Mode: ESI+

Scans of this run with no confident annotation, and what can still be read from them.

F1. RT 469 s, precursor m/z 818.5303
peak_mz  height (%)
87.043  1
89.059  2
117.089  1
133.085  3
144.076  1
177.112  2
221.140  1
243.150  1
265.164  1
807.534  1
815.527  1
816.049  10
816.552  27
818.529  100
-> Ion formula probably C46H77NO9P+. A better scan would help confirm this.

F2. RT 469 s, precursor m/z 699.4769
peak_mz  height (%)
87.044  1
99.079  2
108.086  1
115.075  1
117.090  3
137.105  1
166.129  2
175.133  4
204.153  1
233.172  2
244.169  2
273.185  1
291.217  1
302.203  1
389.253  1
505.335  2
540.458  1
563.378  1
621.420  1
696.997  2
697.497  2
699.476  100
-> By mass alone: 117.090 C6H13O2+, 115.075 C6H11O2+, 87.044 C4H7O2+.

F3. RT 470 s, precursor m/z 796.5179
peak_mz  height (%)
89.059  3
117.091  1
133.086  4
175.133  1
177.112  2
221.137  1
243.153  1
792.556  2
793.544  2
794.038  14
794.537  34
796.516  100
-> By mass alone: 133.086 C6H13O3+, 89.059 C4H9O2+.

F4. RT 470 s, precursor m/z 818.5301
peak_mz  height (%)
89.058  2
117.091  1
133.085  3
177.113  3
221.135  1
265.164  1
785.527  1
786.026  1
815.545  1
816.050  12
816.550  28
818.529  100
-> Ion formula probably C46H77NO9P+. A better scan would help confirm this.

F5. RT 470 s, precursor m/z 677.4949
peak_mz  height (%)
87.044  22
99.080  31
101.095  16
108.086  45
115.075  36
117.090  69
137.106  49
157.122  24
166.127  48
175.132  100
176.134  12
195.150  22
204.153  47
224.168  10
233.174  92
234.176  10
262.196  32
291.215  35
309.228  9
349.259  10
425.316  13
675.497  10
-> By mass alone: 157.122 C9H17O2+, 137.106 C8H13N2+, 117.090 C6H13O2+, 115.075 C6H11O2+, 99.080 C6H11O+, 87.044 C4H7O2+.

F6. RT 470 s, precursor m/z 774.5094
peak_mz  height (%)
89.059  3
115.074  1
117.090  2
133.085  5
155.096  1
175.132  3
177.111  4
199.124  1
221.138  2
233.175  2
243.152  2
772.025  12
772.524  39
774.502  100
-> By mass alone: 133.085 C6H13O3+, 117.090 C6H13O2+, 89.059 C4H9O2+.

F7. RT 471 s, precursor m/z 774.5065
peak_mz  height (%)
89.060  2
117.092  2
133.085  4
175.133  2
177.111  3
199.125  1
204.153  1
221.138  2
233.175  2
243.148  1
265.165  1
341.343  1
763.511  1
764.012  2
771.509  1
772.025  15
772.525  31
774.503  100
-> By mass alone: 133.085 C6H13O3+, 89.060 C4H9O2+.

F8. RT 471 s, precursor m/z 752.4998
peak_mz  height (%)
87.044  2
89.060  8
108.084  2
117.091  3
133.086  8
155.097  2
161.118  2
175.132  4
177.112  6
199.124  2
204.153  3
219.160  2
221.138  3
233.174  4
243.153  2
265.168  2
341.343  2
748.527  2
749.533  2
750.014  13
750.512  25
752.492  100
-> By mass alone: 133.086 C6H13O3+, 117.091 C6H13O2+, 89.060 C4H9O2+, 87.044 C4H7O2+. Often a marker: 133.086 (polyethylene glycol unit), 89.060 (polyethylene glycol unit); isomers are possible.
